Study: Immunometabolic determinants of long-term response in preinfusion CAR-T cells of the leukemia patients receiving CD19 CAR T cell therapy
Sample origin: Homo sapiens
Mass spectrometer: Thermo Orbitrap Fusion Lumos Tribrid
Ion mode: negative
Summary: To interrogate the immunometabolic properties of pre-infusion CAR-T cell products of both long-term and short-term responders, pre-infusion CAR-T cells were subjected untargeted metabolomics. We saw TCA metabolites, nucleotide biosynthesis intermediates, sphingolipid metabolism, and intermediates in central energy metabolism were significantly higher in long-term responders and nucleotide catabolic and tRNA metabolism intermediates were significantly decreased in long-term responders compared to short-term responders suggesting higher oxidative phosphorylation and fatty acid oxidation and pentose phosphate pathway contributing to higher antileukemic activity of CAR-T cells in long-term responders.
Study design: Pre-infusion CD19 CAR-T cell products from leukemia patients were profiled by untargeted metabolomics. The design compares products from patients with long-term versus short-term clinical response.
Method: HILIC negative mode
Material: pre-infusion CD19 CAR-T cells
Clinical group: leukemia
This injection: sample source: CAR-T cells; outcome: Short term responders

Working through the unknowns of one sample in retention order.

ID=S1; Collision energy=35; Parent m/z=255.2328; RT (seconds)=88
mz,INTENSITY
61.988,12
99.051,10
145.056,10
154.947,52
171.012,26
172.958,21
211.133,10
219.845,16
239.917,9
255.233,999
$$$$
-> Tentative composition C16H31O2-.

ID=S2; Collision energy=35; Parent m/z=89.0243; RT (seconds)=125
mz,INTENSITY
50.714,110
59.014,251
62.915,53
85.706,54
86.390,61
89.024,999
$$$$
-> The ion is C3H5O3-. A better scan would help confirm this.

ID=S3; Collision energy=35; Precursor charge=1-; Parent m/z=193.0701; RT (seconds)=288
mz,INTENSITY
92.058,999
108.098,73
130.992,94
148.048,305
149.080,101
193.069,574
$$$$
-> Mass differences fit CO2 to 149.080, CH3NO to 148.048.

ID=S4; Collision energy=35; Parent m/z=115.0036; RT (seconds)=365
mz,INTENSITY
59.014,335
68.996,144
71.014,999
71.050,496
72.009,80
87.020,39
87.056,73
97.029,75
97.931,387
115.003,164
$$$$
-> Mass differences fit CO2 to 71.014. Small ions: 71.014 C3H3O2-, 59.014 C2H3O2-. The spectrum may be mixed.

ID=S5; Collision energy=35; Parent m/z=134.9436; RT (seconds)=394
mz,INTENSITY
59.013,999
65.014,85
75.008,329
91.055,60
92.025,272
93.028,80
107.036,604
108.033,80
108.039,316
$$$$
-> Not annotated.

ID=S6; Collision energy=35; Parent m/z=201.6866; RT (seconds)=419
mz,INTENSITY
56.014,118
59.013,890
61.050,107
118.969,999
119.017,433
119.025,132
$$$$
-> No annotation.

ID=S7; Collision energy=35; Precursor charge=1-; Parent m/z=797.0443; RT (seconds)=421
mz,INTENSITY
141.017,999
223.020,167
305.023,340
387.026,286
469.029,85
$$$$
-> Probably not a sample metabolite as such: salt cluster ion, C20H30O20Na9-.

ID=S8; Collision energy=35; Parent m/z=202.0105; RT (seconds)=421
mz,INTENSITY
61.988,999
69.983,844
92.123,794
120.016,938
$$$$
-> Tentative composition C5H4N3O6-. Much of the strong signal is not assigned to this ion.

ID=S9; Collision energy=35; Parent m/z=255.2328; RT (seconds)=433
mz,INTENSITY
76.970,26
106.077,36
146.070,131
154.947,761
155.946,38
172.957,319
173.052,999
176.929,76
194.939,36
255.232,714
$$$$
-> The ion is C16H31O2-. A better scan would help confirm this. Much of the strong signal is not assigned to this ion. The spectrum may be mixed.

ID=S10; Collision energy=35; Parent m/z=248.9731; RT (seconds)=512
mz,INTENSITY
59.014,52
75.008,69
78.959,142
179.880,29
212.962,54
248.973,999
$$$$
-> Likely inorganic or metal-containing ion.

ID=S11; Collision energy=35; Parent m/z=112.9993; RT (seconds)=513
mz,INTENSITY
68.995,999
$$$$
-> Tentative composition C3HN2O3-. A better scan would help confirm this. Much of the strong signal is not assigned to this ion. The spectrum may be mixed.

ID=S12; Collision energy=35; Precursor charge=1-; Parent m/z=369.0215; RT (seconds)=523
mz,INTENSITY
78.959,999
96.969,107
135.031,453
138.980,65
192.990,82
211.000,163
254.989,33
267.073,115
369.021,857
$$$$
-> Likely Inosine-5'-monophosphate, O=c1nc[nH]c2c1ncn2C1OC(COP(=O)(O)O)C(O)C1O (C10H13N4O8P, [M+Na-2H]-). Class: Purine nucleotides. This ion alone may not settle the call.
Assigned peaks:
- 369.021 = precursor
- 267.073 = C10H11N4O5- (piece *OCC1OC(n2cnc3c(=O)nc[nH]c32)C(O)C1O)
- 96.969 = H2O4P- dihydrogen phosphate
- 78.959 = O3P- metaphosphate

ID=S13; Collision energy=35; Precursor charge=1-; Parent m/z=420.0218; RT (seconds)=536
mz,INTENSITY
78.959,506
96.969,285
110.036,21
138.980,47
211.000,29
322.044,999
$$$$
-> Mass differences fit H3PO4 to 322.044. Candidate ion formulas, none certain: C9H16N3O12P2- (100% of fragment height). Top candidate: [M-H]- of C9H17N3O12P2. Under C9H16N3O12P2-: fragment formulas: 322.044 C9H13N3O8P-, 138.980 C2H4O5P-, 96.969 H2O4P-, 78.959 O3P-.

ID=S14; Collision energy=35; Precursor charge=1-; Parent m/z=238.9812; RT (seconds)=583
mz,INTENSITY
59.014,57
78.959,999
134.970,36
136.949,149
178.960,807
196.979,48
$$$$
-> Likely inorganic or metal-containing ion.

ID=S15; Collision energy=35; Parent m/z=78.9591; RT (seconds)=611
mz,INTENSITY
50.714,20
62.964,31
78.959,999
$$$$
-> Tentative composition CClO2-. A better scan would help confirm this.

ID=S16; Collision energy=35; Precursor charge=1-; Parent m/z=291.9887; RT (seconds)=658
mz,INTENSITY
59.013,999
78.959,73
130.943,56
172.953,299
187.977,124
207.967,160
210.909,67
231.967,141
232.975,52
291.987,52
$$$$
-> Mass differences fit C2H4O2 to 231.967. Small ions: 59.013 C2H3O2-. Candidate ion formulas, none certain: C7H6N3O8S- (56% of fragment height).

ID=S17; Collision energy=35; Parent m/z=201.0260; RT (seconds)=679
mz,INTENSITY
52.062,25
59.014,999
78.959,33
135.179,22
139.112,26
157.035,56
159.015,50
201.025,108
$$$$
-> Small ions: 59.014 C2H3O2-. Candidate ion formulas, none certain: C5H5N4O5- (42% of fragment height).

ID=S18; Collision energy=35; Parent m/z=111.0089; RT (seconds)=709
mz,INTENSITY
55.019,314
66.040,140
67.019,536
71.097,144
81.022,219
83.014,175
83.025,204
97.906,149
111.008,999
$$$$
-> Ion C5H3O3-, likely [M-H]- of C5H4O3; structure open. A better scan would help confirm this. The spectrum may be mixed.
Assigned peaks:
- 111.008 = precursor
- 83.014 = C4H3O2- (CO lost)
- 67.019 = C4H3O- (CO2 lost)
- 55.019 = C3H3O- (C2O2 lost)
Ranked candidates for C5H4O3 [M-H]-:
- 0.17 5-hydroxyfuran-2-carbaldehyde, O=Cc1ccc(O)o1
- 0.06 5-hydroxypyran-2-one, O=c1ccc(O)co1
- 0.04 4-hydroxy-5-methylidenefuran-2-one, C=C1OC(=O)C=C1O
- 0.03 3-hydroxy-2H-pyran-2-one, O=c1occcc1O
- 0.03 3-Furoic acid, O=C(O)c1ccoc1
- 0.67 not listed

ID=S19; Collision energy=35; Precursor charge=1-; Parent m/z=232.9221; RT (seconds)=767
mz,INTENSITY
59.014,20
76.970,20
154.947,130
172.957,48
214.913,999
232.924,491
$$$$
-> Likely inorganic or metal-containing ion.

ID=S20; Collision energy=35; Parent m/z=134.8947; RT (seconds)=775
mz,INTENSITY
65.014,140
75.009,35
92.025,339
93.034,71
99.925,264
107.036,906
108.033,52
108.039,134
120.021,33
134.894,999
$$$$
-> No confident match or formula. The spectrum may be mixed.

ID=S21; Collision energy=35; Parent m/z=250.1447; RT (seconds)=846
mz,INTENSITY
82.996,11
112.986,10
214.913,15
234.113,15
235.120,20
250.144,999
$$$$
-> Ion C14H20NO3-, likely [M-H]- of C14H21NO3; structure open.
